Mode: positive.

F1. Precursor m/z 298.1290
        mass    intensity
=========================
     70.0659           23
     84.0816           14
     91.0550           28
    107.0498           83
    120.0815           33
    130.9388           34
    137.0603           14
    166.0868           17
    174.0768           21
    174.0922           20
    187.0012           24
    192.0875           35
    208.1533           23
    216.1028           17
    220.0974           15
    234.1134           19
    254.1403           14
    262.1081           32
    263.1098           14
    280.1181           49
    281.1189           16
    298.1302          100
C14H20NO6+; most likely C14H19NO6 as [M+H]+. No structure assigned. Confidence 0.85. tR 2.3 min.
Assigned peaks: 70.0659 C4H8N+; 84.0816 C5H10N+; 91.0550 C7H7+; 107.0498 C7H7O+; 120.0815 C8H10N+; 137.0603 C8H9O2+; 166.0868 C9H12NO2+; 174.0768 C7H12NO4+; 174.0922 C11H12NO+; 192.0875 C7H14NO5+; 216.1028 C13H14NO2+ (CH6O4 lost); 220.0974 C12H14NO3+ (C2H6O3 lost); 234.1134 C13H16NO3+ (CH2O2 + H2O lost); 254.1403 C13H20NO4+ (CO2 lost); 262.1081 C14H16NO4+ (2 H2O lost); 298.1302 C14H20NO6+ precursor

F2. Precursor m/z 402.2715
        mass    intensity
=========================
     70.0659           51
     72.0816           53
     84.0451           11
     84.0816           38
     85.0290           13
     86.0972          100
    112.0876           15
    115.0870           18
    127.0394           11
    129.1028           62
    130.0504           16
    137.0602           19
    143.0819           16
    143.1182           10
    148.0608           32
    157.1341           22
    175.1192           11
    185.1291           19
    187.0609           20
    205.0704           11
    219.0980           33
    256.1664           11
Fragments with one fitting formula: 157.1341 C8H17N2O+, 143.1182 C7H15N2O+, 143.0819 C6H11N2O2+, 130.0504 C5H8NO3+, 129.1028 C6H13N2O+, 127.0394 C6H7O3+, 115.0870 C5H11N2O+, 112.0876 C5H10N3+, 86.0972 C5H12N+, 85.0290 C4H5O2+, 84.0816 C5H10N+, 84.0451 C4H6NO+, 72.0816 C4H10N+, 70.0659 C4H8N+. Possible markers: 86.0972 (leucine or isoleucine immonium), 84.0816 (lysine or pipecolate immonium), 70.0659 (proline immonium). Formula candidates: C18H36N5O5+ 0.23. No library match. tR 2.2 min.

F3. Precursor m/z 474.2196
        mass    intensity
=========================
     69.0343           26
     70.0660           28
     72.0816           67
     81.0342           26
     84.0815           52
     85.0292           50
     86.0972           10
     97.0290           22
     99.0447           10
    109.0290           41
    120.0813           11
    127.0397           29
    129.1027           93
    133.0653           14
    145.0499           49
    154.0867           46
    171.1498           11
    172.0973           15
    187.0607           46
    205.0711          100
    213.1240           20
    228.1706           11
Fragments with one fitting formula: 172.0973 C8H14NO3+, 171.1498 C9H19N2O+, 154.0867 C8H12NO2+, 129.1027 C6H13N2O+, 127.0397 C6H7O3+, 120.0813 C8H10N+, 109.0290 C6H5O2+, 99.0447 C5H7O2+, 97.0290 C5H5O2+, 86.0972 C5H12N+, 85.0292 C4H5O2+, 84.0815 C5H10N+, 81.0342 C5H5O+, 72.0816 C4H10N+, 70.0660 C4H8N+, 69.0343 C4H5O+. Possible markers: 84.0815 (lysine or pipecolate immonium), 70.0660 (proline immonium). Formula: undetermined. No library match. tR 2.2 min.

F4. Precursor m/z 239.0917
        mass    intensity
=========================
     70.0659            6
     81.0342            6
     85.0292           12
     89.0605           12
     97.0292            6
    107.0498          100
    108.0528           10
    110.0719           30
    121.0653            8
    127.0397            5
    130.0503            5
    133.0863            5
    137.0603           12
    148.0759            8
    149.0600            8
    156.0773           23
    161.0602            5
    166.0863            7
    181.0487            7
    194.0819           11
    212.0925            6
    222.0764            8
Tentative composition C12H15O5+. Confidence 0.86. tR 2.1 min.
Assigned peaks: 81.0342 C5H5O+; 85.0292 C4H5O2+; 89.0605 C4H9O2+; 97.0292 C5H5O2+; 107.0498 C7H7O+; 121.0653 C8H9O+; 127.0397 C6H7O3+; 137.0603 C8H9O2+; 149.0600 C9H9O2+ (C3H6O3 lost); 161.0602 C10H9O2+ (C2H6O3 lost)

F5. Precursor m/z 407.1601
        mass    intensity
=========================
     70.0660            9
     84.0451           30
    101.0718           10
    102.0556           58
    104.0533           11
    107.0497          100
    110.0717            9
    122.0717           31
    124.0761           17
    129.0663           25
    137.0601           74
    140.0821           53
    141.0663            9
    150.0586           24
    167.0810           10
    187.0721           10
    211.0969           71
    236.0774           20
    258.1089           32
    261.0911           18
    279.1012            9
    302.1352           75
Fragments with one fitting formula: 141.0663 C6H9N2O2+, 140.0821 C6H10N3O+, 129.0663 C5H9N2O2+, 124.0761 C7H10NO+, 122.0717 C6H8N3+, 110.0717 C5H8N3+, 107.0497 C7H7O+, 102.0556 C4H8NO2+, 101.0718 C4H9N2O+, 84.0451 C4H6NO+, 70.0660 C4H8N+. Possible markers: 84.0451 (glutamate or glutamine fragment). Formula: undetermined. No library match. tR 2.3 min.

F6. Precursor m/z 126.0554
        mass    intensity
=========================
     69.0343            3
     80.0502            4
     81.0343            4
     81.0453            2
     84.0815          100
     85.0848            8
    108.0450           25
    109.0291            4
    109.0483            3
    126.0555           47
Ion formula C6H8NO2+; adduct and structure open. Possibly formed in the source. Much of the strong signal is not assigned to this ion. tR 2.2 min.

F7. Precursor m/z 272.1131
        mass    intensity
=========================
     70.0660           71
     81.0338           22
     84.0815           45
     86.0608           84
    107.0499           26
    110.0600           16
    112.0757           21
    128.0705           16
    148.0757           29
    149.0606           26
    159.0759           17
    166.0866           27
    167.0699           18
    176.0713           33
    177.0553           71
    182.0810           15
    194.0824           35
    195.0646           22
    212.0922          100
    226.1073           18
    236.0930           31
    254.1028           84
Losses from the precursor: H2O to 254.1028, 2 H2O to 236.0930, CH2O2 to 226.1073, C2H4O2 to 212.0922. Fragments with one fitting formula: 107.0499 C7H7O+, 86.0608 C4H8NO+, 84.0815 C5H10N+, 81.0338 C5H5O+, 70.0660 C4H8N+. Possible markers: 84.0815 (lysine or pipecolate immonium), 70.0660 (proline immonium). Formula: undetermined. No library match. tR 2.2 min.

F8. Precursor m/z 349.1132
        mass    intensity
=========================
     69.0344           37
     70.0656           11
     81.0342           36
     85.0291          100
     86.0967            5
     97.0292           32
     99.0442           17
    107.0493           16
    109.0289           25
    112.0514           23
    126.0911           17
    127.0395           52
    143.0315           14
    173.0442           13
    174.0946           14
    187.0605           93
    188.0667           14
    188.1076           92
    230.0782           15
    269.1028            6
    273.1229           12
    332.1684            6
Losses from the precursor: C6H10O5 to 187.0605. Fragments with one fitting formula: 127.0395 C6H7O3+, 112.0514 C4H6N3O+, 109.0289 C6H5O2+, 107.0493 C7H7O+, 99.0442 C5H7O2+, 97.0292 C5H5O2+, 85.0291 C4H5O2+, 81.0342 C5H5O+, 70.0656 C4H8N+, 69.0344 C4H5O+. Formula: undetermined. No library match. tR 2.3 min.

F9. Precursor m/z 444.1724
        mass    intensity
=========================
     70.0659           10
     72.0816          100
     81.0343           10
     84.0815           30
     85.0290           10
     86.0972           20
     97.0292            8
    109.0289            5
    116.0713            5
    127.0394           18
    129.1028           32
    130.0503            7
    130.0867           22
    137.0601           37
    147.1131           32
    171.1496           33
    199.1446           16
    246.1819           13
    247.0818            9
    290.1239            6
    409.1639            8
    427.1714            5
Fragments with one fitting formula: 147.1131 C6H15N2O2+, 130.0867 C6H12NO2+, 130.0503 C5H8NO3+, 129.1028 C6H13N2O+, 127.0394 C6H7O3+, 109.0289 C6H5O2+, 97.0292 C5H5O2+, 86.0972 C5H12N+, 85.0290 C4H5O2+, 84.0815 C5H10N+, 81.0343 C5H5O+, 72.0816 C4H10N+, 70.0659 C4H8N+. Possible markers: 86.0972 (leucine or isoleucine immonium), 84.0815 (lysine or pipecolate immonium). Formula: undetermined. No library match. tR 2.2 min.

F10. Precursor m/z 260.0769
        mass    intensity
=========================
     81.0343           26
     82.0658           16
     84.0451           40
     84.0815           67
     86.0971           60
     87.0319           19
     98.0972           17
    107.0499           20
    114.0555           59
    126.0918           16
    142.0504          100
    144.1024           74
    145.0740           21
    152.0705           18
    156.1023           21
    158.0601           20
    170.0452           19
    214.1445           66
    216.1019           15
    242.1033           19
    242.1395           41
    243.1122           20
Losses from the precursor: C6H8O6 to 84.0451. Formula candidates: C10H14NO7+ 0.90. Top candidate: [M+H]+ of C10H13NO7. Under C10H14NO7+: assigned ions: 170.0452 C7H8NO4+, 152.0705 C8H10NO2+, 144.1024 C7H14NO2+, 142.0504 C6H8NO3+, 126.0918 C7H12NO+, 114.0555 C5H8NO2+, 107.0499 C7H7O+, 98.0972 C6H12N+, 84.0815 C5H10N+, 84.0451 C4H6NO+, 82.0658 C5H8N+, 81.0343 C5H5O+. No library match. tR 2.3 min.

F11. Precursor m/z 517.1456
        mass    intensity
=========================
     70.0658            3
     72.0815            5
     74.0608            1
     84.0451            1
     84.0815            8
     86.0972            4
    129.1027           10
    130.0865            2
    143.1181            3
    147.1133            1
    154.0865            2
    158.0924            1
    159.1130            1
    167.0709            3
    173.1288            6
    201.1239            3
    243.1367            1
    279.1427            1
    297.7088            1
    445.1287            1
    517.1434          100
Fragments with one fitting formula: 147.1133 C6H15N2O2+, 130.0865 C6H12NO2+, 129.1027 C6H13N2O+, 86.0972 C5H12N+, 84.0815 C5H10N+, 84.0451 C4H6NO+, 74.0608 C3H8NO+, 72.0815 C4H10N+, 70.0658 C4H8N+. Possible markers: 86.0972 (leucine or isoleucine immonium), 84.0815 (lysine or pipecolate immonium), 70.0658 (proline immonium). Formula: undetermined. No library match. tR 2.1 min.

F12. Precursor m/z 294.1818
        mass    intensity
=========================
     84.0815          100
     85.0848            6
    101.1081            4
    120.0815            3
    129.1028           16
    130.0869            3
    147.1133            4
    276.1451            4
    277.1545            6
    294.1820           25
Tentatively Lysylphenylalanine, NCCCCC(N)C(=O)NC(Cc1ccccc1)C(=O)O or a related isomer (C15H23N3O3, [M+H]+). Class: Carboxylic acids and derivatives. Confidence 0.59. tR 2.2 min.
Assigned peaks: 84.0815 C5H10N+; 101.1081 C5H13N2+; 129.1028 C6H13N2O+; 147.1133 C6H15N2O2+; 294.1820 C15H24N3O3+ precursor
Chance of each structure for C15H23N3O3 [M+H]+: Lysylphenylalanine, NCCCCC(N)C(=O)NC(Cc1ccccc1)C(=O)O, p=0.59; phenylalanyllysine, NCCCCC(NC(=O)C(N)Cc1ccccc1)C(=O)O, p=0.06; something else, p=0.35

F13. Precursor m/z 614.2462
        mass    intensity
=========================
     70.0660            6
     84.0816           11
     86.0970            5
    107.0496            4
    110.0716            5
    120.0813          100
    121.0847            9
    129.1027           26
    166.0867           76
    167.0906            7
Fragments with one fitting formula: 129.1027 C6H13N2O+, 120.0813 C8H10N+, 110.0716 C5H8N3+, 86.0970 C5H12N+, 84.0816 C5H10N+. Possible markers: 120.0813 (phenylalanine immonium). Formula: undetermined. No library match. tR 2.3 min.

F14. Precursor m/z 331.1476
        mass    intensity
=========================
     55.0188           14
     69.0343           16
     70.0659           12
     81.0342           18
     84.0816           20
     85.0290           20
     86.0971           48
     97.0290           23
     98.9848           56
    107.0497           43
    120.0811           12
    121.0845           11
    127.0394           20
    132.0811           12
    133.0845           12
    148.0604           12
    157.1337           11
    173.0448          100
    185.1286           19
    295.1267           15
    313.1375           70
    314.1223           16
Losses from the precursor: NH3 to 314.1223, H2O to 313.1375, 2 H2O to 295.1267. Fragments with one fitting formula: 132.0811 C9H10N+, 127.0394 C6H7O3+, 120.0811 C8H10N+, 107.0497 C7H7O+, 97.0290 C5H5O2+, 86.0971 C5H12N+, 85.0290 C4H5O2+, 84.0816 C5H10N+, 81.0342 C5H5O+, 70.0659 C4H8N+, 69.0343 C4H5O+. Possible markers: 86.0971 (leucine or isoleucine immonium), 84.0816 (lysine or pipecolate immonium). Formula: undetermined. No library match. tR 2.2 min.

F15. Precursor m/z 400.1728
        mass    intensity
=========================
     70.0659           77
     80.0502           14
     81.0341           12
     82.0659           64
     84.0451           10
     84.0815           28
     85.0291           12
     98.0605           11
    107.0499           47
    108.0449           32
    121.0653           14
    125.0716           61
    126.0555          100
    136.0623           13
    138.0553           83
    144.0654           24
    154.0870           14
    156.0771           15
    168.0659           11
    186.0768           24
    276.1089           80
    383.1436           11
Formula candidates: C17H26N3O8+ 0.51. Top candidate: [M+H]+ of C17H25N3O8. Under C17H26N3O8+: assigned ions: 276.1089 C11H18NO7+, 186.0768 C8H12NO4+, 168.0659 C8H10NO3+, 156.0771 C6H10N3O2+, 154.0870 C8H12NO2+, 144.0654 C6H10NO3+, 138.0553 C7H8NO2+, 126.0555 C6H8NO2+, 125.0716 C6H9N2O+, 121.0653 C8H9O+, 108.0449 C6H6NO+, 107.0499 C7H7O+, 98.0605 C5H8NO+, 85.0291 C4H5O2+, 84.0815 C5H10N+, 84.0451 C4H6NO+, 82.0659 C5H8N+, 81.0341 C5H5O+, 80.0502 C5H6N+, 70.0659 C4H8N+. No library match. tR 2.1 min.

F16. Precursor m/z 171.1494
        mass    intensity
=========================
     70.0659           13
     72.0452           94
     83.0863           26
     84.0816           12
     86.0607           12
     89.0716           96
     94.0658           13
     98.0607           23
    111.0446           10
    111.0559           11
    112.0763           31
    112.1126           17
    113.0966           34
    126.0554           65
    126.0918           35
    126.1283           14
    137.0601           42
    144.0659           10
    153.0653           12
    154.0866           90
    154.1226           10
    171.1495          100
C9H19N2O+; most likely C9H18N2O as [M+H]+. No structure assigned. Confidence 0.88. tR 2.3 min.
Assigned peaks: 70.0659 C4H8N+; 72.0452 C3H6NO+ (C6H13N lost); 83.0863 C6H11+ (C3H8N2O lost); 84.0816 C5H10N+ (C4H9NO lost); 86.0607 C4H8NO+ (C5H11N lost); 89.0716 C3H9N2O+ (C6H10 lost); 94.0658 C6H8N+ (C3H11NO lost); 98.0607 C5H8NO+ (C4H11N lost); 112.0763 C6H10NO+ (C3H9N lost); 112.1126 C7H14N+ (C2H5NO lost); 113.0966 C7H13O+ (C2H6N2 lost); 126.0918 C7H12NO+ (C2H7N lost); 126.1283 C8H16N+ (CH3NO lost); 154.1226 C9H16NO+ (NH3 lost); 171.1495 C9H19N2O+ precursor
Chance of each structure for C9H18N2O [M+H]+: 3-Cyclohexyl-1,1-dimethylurea, CN(C)C(=O)NC1CCCCC1, p=0.19; something else, p=0.81

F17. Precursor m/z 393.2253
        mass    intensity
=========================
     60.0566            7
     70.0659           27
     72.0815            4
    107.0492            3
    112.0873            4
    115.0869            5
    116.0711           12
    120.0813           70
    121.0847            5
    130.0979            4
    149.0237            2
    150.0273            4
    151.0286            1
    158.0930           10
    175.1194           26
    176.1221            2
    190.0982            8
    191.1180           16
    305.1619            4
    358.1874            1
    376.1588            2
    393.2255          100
Tentatively Ala-Phe-Arg, CC(N)C(=O)NC(Cc1ccccc1)C(=O)NC(CCCN=C(N)N)C(=O)O or a related isomer (C18H28N6O4, [M+H]+). Class: Polypeptides. Confidence 0.52. tR 2.1 min.
Assigned peaks: 70.0659 C4H8N+; 72.0815 C4H10N+; 107.0492 C7H7O+; 112.0873 C5H10N3+; 115.0869 C5H11N2O+; 116.0711 C5H10NO2+; 120.0813 C8H10N+; 130.0979 C5H12N3O+; 158.0930 C6H12N3O2+; 175.1194 C6H15N4O2+; 190.0982 C10H12N3O+; 191.1180 C11H15N2O+; 305.1619 C15H21N4O3+ (C3H8N2O lost); 393.2255 C18H29N6O4+ precursor
Chance of each structure for C18H28N6O4 [M+H]+: Ala-Phe-Arg, CC(N)C(=O)NC(Cc1ccccc1)C(=O)NC(CCCN=C(N)N)C(=O)O, p=0.35; Phe-Ala-Arg, CC(NC(=O)C(N)Cc1ccccc1)C(=O)NC(CCCNC(=N)N)C(=O)O, p=0.13; something else, p=0.52

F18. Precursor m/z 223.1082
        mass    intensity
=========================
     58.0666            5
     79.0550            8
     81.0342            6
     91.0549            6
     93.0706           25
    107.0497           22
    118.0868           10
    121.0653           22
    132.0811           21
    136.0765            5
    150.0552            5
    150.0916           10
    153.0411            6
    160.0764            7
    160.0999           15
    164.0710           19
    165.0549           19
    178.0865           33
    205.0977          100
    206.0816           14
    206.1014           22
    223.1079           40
C11H15N2O3+; most likely C11H14N2O3 as [M+H]+. No structure assigned. Confidence 0.78. tR 2.2 min.
Assigned peaks: 79.0550 C6H7+; 81.0342 C5H5O+; 91.0549 C7H7+; 93.0706 C7H9+; 107.0497 C7H7O+; 118.0868 C5H12NO2+; 121.0653 C8H9O+; 132.0811 C9H10N+ (C2H5NO3 lost); 136.0765 C8H10NO+ (C3H5NO2 lost); 150.0552 C8H8NO2+ (C3H7NO lost); 150.0916 C9H12NO+ (C2H3NO2 lost); 160.0764 C10H10NO+ (CH5NO2 lost); 160.0999 C10H12N2+•; 164.0710 C9H10NO2+ (C2H5NO lost); 165.0549 C9H9O3+ (C2H6N2 lost); 178.0865 C10H12NO2+ (CH3NO lost); 205.0977 C11H13N2O2+ (H2O lost); 206.0816 C11H12NO3+ (NH3 lost); 223.1079 C11H15N2O3+ precursor

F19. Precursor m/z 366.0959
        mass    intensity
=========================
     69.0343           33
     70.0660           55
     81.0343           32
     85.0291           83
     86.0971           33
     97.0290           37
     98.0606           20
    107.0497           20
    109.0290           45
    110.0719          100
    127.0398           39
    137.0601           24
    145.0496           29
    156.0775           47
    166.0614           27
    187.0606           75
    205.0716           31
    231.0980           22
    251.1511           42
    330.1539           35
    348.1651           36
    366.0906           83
Fragments with one fitting formula: 156.0775 C6H10N3O2+, 127.0398 C6H7O3+, 110.0719 C5H8N3+, 109.0290 C6H5O2+, 107.0497 C7H7O+, 98.0606 C5H8NO+, 97.0290 C5H5O2+, 86.0971 C5H12N+, 85.0291 C4H5O2+, 81.0343 C5H5O+, 70.0660 C4H8N+, 69.0343 C4H5O+. Possible markers: 110.0719 (histidine immonium), 86.0971 (leucine or isoleucine immonium), 70.0660 (proline immonium). Formula: undetermined. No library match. tR 2.2 min.

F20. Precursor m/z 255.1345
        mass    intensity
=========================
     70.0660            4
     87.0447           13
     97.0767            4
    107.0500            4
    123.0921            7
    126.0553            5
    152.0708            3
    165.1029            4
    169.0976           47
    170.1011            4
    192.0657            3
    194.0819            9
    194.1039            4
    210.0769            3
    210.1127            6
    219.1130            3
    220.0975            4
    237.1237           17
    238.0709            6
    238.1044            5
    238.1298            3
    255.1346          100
C12H19N2O4+; most likely C12H18N2O4 as [M+H]+. No structure assigned. Confidence 0.79. tR 2.1 min.
Assigned peaks: 70.0660 C4H8N+; 87.0447 C4H7O2+; 97.0767 C5H9N2+; 107.0500 C7H7O+; 123.0921 C7H11N2+; 126.0553 C6H8NO2+; 152.0708 C8H10NO2+; 165.1029 C9H13N2O+ (C3H6O3 lost); 169.0976 C8H13N2O2+ (C4H6O2 lost); 192.0657 C10H10NO3+ (C2H9NO lost); 194.0819 C10H12NO3+ (C2H7NO lost); 210.0769 C10H12NO4+ (C2H7N lost); 210.1127 C11H16NO3+ (CH3NO lost); 220.0975 C12H14NO3+ (H2O + NH3 lost); 255.1346 C12H19N2O4+ precursor

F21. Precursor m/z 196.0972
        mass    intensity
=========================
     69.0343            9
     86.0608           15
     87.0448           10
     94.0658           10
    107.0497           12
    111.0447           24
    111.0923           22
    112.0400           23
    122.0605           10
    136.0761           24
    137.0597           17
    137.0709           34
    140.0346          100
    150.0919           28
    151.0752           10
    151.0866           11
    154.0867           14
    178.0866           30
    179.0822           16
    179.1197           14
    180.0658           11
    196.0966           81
C10H14NO3+; most likely C10H13NO3 as [M+H]+. No structure assigned. Confidence 0.85. tR 2.1 min.
Assigned peaks: 69.0343 C4H5O+; 86.0608 C4H8NO+; 87.0448 C4H7O2+; 94.0658 C6H8N+; 107.0497 C7H7O+ (C3H7NO2 lost); 111.0447 C6H7O2+ (C4H7NO lost); 112.0400 C5H6NO2+ (C5H8O lost); 122.0605 C7H8NO+ (C3H6O2 lost); 136.0761 C8H10NO+ (C2H4O2 lost); 137.0597 C8H9O2+ (C2H5NO lost); 140.0346 C6H6NO3+ (C4H8 lost); 150.0919 C9H12NO+ (CH2O2 lost); 151.0752 C9H11O2+ (CH3NO lost); 154.0867 C8H12NO2+ (C2H2O lost); 178.0866 C10H12NO2+ (H2O lost); 180.0658 C9H10NO3+ (CH4 lost); 196.0966 C10H14NO3+ precursor

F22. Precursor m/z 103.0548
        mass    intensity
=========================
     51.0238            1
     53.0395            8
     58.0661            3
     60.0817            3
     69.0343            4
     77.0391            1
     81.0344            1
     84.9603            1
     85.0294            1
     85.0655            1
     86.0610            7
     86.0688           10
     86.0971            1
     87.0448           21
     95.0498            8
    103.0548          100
Tentative composition C8H7+. This spectrum alone may not be enough to confirm it. tR 2.3 min.

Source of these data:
Species: Cyrtopodium glutiniferum
MS platform: Q Exactive Plus
Preparation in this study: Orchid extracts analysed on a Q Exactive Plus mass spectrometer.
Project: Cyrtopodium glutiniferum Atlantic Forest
